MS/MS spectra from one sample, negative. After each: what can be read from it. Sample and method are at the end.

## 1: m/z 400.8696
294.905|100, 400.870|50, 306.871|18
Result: Reads as inorganic or metal-containing ion. This scan alone may not settle the call. Confidence 0.78. Observed at 14.9 min.

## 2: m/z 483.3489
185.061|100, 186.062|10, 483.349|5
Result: Ion formula C31H47O4-; adduct and structure open. This scan alone may not settle the call. Confidence 0.96. Observed at 11.3 min.
Assigned peaks: 185.061 C12H9O2-; 483.349 C31H47O4- precursor

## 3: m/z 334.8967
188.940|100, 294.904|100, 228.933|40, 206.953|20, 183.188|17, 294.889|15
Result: Reads as inorganic or metal-containing ion. Confidence 0.80. Observed at 15.0 min.

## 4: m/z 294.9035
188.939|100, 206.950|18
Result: Reads as inorganic or metal-containing ion. Confidence 0.80. Observed at 14.9 min.

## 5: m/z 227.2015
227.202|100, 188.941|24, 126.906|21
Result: Ion formula probably C14H27O2-. Observed at 14.7 min.

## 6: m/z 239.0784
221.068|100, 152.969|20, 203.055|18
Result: Ion formula C8H15O8-; adduct and structure open. This scan alone may not settle the call. Observed at 13.6 min.

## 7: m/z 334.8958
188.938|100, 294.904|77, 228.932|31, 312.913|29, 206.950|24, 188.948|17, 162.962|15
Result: Reads as inorganic or metal-containing ion. Confidence 0.80. Observed at 12.1 min.

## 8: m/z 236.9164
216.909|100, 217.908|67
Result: Reads as inorganic or metal-containing ion. This scan alone may not settle the call. Confidence 0.78. Observed at 11.5 min.

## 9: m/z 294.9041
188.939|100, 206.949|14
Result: Reads as inorganic or metal-containing ion. Confidence 0.80. Observed at 12.0 min.

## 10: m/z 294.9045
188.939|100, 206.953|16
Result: Reads as inorganic or metal-containing ion. Confidence 0.80. Observed at 15.0 min.

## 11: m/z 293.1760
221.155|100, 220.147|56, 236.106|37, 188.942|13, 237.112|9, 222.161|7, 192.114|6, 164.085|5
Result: [M-H]- of C17H26O4; a weak lead is CC(C)(C)C1=CC(O)(CCC(=O)O)C=C(C(C)(C)C)C1=O or something close to it. Confidence 0.51. Observed at 13.7 min.
Assigned peaks: 220.147 C14H20O2-•; 221.155 C14H21O2- loss of C3H4O2; 236.106 C13H16O4-•
Ranked candidates for C17H26O4 [M-H]-: CC(C)(C)C1=CC(O)(CCC(=O)O)C=C(C(C)(C)C)C1=O 34%; 2-(3,5-ditert-butyl-4-hydroxyphenoxy)propanoic acid, CC(Oc1cc(C(C)(C)C)c(O)c(C(C)(C)C)c1)C(=O)O 10%; something else 56%

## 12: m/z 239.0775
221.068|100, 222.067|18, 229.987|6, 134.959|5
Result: Ion formula C8H15O8-; adduct and structure open. This scan alone may not settle the call. Observed at 13.7 min.

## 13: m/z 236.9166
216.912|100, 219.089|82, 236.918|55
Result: Reads as inorganic or metal-containing ion. This scan alone may not settle the call. Confidence 0.78. Observed at 11.7 min.

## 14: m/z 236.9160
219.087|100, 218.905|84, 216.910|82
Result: Reads as inorganic or metal-containing ion. Confidence 0.80. Observed at 11.6 min.

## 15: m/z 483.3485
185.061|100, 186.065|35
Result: Ion formula C31H47O4-; adduct and structure open. This scan alone may not settle the call. Confidence 0.96. Observed at 11.3 min.
Assigned peaks: 185.061 C12H9O2-

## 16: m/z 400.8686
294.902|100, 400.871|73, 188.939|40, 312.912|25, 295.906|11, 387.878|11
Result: Reads as inorganic or metal-containing ion. Confidence 0.80. Observed at 12.1 min.

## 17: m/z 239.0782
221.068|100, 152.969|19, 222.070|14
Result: C8H15O8-; most likely C8H16O8 as [M-H]-. No structure assigned. This scan alone may not settle the call. Confidence 0.78. Observed at 13.7 min.
Assigned peaks: 221.068 C8H13O7- loss of H2O

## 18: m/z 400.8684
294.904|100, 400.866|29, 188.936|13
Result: Reads as inorganic or metal-containing ion. This scan alone may not settle the call. Confidence 0.78. Observed at 11.9 min.

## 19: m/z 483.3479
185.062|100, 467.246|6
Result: Ion formula C31H47O4-; adduct and structure open. This scan alone may not settle the call. Confidence 0.96. Observed at 11.3 min.
Assigned peaks: 185.062 C12H9O2-

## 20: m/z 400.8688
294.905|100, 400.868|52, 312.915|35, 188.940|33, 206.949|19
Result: Reads as inorganic or metal-containing ion. Confidence 0.80. Observed at 15.0 min.

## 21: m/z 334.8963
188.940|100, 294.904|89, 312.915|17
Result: Reads as inorganic or metal-containing ion. Confidence 0.80. Observed at 12.0 min.

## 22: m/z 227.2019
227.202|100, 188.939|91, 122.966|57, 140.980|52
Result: Ion formula C14H27O2-; adduct and structure open. This scan alone may not settle the call. Much of the strong signal is not assigned to this ion. Observed at 14.8 min.

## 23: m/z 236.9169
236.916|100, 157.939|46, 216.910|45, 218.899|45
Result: Reads as inorganic or metal-containing ion. This scan alone may not settle the call. Confidence 0.78. Observed at 11.6 min.

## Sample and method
Source: Asparagopsis taxiformis
Mass spectrometer: Bruker timsTOF
Run details: extract: crude extract; sampling year: 2022; time: Fall; material: gametophyte thalli; site: Bat galim; temp: 26
Title: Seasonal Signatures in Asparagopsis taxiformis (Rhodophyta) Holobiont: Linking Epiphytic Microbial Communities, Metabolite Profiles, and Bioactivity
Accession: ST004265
